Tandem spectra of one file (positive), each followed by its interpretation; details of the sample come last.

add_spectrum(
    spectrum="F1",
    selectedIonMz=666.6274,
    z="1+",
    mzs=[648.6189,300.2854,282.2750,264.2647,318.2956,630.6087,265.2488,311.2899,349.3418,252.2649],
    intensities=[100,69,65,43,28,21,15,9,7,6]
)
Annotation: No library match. Formula: undetermined. Neutral losses: H2O to 648.6189, 2 H2O to 630.6087. Retention time: 3767 s.

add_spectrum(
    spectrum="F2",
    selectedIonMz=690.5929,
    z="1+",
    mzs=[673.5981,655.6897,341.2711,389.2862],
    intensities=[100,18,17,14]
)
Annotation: Likely inorganic or metal-containing ion. This scan alone may not settle the call. Retention time: 3804 s.

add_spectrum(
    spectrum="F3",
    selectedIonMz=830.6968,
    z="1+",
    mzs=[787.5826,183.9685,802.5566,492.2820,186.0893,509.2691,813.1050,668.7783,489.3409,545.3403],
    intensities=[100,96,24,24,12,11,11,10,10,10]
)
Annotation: Best ion formula, uncertain: C48H97NO7P+. This scan alone may not settle the call. Some main peaks are unassigned, so the spectrum may be mixed. Retention time: 3812 s.

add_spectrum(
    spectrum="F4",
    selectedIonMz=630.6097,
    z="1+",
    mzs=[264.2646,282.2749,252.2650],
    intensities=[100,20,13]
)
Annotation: Likely inorganic or metal-containing ion. This scan alone may not settle the call. Retention time: 3825 s.

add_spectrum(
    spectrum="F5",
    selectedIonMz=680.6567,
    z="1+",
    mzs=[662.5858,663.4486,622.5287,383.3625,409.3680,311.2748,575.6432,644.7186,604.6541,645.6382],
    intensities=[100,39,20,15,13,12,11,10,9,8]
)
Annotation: Best ion formula, uncertain: C43H86NO4+. This scan alone may not settle the call. Some main peaks are unassigned, so the spectrum may be mixed. Retention time: 3836 s.

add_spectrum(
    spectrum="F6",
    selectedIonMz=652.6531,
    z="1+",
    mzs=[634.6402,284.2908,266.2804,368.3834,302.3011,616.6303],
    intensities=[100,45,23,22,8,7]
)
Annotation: Best ion formula, uncertain: C42H84NO3+. The selected precursor is its M+2 isotope peak. Retention time: 3845 s.

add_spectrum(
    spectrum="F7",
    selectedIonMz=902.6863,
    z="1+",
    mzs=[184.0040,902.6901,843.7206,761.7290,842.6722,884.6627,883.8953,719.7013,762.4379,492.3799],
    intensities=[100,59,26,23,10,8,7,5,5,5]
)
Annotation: Best ion formula, uncertain: C50H97NO10P+. This scan alone may not settle the call. Retention time: 3857 s.

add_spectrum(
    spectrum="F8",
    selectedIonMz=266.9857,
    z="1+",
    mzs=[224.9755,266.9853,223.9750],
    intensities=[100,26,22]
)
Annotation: Likely inorganic or metal-containing ion. Retention time: 3880 s.

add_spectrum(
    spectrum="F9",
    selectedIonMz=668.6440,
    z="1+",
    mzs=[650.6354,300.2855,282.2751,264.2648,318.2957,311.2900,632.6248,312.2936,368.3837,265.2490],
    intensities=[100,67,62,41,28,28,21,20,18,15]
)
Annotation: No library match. Formula: undetermined. Neutral losses: H2O to 650.6354, 2 H2O to 632.6248. Retention time: 3883 s.

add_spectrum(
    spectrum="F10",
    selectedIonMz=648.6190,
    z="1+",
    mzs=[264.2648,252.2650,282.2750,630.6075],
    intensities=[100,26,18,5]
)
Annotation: Likely inorganic or metal-containing ion. This scan alone may not settle the call. Retention time: 3891 s.

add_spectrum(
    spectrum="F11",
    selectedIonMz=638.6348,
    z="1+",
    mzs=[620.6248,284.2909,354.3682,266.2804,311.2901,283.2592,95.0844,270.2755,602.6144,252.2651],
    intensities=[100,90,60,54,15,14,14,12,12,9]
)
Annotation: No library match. Formula: undetermined. Neutral losses: H2O to 620.6248, 2 H2O to 602.6144. Retention time: 3928 s.

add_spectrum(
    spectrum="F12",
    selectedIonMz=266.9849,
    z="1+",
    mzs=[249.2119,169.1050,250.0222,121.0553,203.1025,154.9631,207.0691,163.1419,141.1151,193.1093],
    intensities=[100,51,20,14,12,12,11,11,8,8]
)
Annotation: Likely inorganic or metal-containing ion. This scan alone may not settle the call. Retention time: 4005 s.

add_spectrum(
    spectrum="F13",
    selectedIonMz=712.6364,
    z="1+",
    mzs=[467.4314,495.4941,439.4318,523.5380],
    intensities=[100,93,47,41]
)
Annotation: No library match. Tentative formulas, best first: C43H87NO4P+ 0.10. Retention time: 4038 s.

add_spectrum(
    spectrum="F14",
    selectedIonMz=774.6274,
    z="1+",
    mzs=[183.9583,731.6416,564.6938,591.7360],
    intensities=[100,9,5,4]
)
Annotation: Best ion formula, uncertain: C44H87NO7P+. The selected precursor is its M+2 isotope peak. Retention time: 4040 s.

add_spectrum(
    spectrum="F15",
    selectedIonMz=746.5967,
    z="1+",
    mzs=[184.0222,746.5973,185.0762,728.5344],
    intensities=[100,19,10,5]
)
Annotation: Best ion formula, uncertain: C42H83NO7P+. The selected precursor is its M+2 isotope peak. Retention time: 4041 s.

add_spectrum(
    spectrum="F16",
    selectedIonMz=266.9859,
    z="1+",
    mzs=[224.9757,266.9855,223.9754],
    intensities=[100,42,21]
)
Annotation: Likely inorganic or metal-containing ion. Retention time: 4074 s.

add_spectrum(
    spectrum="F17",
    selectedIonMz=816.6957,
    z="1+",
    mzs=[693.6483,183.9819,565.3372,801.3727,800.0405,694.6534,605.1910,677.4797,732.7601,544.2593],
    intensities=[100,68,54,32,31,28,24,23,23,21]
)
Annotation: Best ion formula, uncertain: C46H95N3O6P+. This scan alone may not settle the call. Some main peaks are unassigned, so the spectrum may be mixed. Retention time: 4102 s.

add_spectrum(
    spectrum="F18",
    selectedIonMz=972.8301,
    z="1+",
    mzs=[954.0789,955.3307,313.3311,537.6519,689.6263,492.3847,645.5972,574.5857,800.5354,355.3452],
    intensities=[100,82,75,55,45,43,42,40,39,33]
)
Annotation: Best ion formula, uncertain: C57H115NO8P+. This scan alone may not settle the call. Retention time: 4128 s.

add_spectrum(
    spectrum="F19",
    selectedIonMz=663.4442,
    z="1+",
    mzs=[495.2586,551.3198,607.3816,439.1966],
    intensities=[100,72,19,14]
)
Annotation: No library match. Tentative formulas, best first: C38H63O9+ 0.13. Neutral losses: C4H8 to 607.3816. Retention time: 4130 s.

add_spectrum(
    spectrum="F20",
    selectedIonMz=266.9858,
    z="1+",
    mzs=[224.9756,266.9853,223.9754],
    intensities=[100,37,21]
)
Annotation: Likely inorganic or metal-containing ion. Retention time: 4145 s.

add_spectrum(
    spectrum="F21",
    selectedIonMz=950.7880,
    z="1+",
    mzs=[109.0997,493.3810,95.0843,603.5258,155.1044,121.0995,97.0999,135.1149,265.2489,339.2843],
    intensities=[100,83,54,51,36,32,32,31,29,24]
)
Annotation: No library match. Formula: undetermined. Retention time: 4151 s.

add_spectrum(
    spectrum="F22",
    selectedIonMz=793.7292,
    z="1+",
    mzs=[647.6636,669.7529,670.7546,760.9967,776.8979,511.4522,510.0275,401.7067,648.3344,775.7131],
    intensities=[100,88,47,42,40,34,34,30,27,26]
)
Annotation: Best ion formula, uncertain: C50H97O6+. This scan alone may not settle the call. Retention time: 4211 s.

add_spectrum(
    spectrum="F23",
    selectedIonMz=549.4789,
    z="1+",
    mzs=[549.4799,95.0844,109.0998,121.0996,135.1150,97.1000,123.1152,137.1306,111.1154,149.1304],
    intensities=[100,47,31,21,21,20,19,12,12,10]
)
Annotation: Best ion formula, uncertain: C35H63O4+. The selected precursor is its M+2 isotope peak. Retention time: 4230 s.

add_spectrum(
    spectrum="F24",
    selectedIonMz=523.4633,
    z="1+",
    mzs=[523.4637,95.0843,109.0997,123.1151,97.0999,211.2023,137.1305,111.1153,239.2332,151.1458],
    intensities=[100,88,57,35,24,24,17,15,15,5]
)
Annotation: Best ion formula, uncertain: C33H61O4+. The selected precursor is its M+2 isotope peak. Retention time: 4232 s.

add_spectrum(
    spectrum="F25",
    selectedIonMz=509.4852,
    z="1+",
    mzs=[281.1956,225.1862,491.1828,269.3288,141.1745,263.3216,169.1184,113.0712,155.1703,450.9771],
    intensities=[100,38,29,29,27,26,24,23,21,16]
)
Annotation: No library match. Formula: undetermined. Low-mass fragments fit 113.0712 C5H9N2O+. Retention time: 4251 s.

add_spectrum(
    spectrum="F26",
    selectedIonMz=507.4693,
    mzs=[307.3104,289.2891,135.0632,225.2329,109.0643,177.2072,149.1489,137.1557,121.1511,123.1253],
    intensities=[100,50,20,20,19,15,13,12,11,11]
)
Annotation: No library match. Tentative formulas, best first: C35H59N2+ 0.09. Retention time: 4251 s.

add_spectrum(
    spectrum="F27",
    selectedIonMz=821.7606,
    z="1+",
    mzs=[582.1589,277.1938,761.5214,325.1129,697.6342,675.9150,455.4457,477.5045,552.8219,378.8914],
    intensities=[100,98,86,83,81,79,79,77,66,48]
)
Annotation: Best ion formula, uncertain: C52H101O6+. Retention time: 4260 s.

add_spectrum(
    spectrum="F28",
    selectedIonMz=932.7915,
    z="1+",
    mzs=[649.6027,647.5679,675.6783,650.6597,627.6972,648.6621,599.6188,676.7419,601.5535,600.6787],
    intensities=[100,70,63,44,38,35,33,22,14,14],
    ion=["","","","C44H85NNa+","","C43H86NO2+","","","",""]
)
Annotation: Best ion formula, uncertain: C55H107NNaO8+. This ion alone may not settle the call. Retention time: 4261 s.

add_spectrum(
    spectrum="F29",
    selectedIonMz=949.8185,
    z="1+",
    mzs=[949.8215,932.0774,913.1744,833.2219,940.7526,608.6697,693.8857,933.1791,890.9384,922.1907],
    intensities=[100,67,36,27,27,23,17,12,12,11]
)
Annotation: Best ion formula, uncertain: C62H109O6+. This scan alone may not settle the call. Retention time: 4281 s.

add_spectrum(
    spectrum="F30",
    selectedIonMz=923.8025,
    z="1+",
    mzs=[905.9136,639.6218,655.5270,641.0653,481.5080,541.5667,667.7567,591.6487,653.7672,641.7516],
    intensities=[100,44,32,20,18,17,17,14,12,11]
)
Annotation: Best ion formula, uncertain: C60H107O6+. This scan alone may not settle the call. Retention time: 4282 s.

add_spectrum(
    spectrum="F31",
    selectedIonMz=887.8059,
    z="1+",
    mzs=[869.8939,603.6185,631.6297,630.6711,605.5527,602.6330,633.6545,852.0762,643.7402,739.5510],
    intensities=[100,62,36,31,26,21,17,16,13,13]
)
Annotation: Best ion formula, uncertain: C57H107O6+. Retention time: 4292 s.

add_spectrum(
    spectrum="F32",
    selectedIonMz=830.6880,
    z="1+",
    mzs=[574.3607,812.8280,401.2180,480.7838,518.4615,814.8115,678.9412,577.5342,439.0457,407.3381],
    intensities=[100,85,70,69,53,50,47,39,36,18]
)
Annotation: Best ion formula, uncertain: C51H92NO7+. Retention time: 4314 s.

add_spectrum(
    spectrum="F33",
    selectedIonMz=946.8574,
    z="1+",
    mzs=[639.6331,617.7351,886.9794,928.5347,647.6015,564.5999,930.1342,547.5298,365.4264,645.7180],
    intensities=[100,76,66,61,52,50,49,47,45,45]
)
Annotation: Best ion formula, uncertain: C63H112NO4+. This ion alone may not settle the call. Retention time: 4339 s.

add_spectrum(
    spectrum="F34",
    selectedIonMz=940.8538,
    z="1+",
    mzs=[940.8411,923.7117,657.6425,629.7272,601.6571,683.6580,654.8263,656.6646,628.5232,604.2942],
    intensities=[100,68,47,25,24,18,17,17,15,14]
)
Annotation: Best ion formula, uncertain: C57H114NO8+. This scan alone may not settle the call. Retention time: 4349 s.

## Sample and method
Organism or sample type: Homo sapiens
MS platform: LTQ Orbitrap Velos
Study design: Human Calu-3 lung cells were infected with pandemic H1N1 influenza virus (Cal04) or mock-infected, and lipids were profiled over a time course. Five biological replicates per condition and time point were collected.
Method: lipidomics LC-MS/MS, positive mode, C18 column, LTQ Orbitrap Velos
Material: cultured lung cells, lipid extract
Extract: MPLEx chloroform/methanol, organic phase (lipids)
Time: 36 h
Strain: Calu-3
Treatment: pandemic H1N1 influenza virus (Cal04)
Title: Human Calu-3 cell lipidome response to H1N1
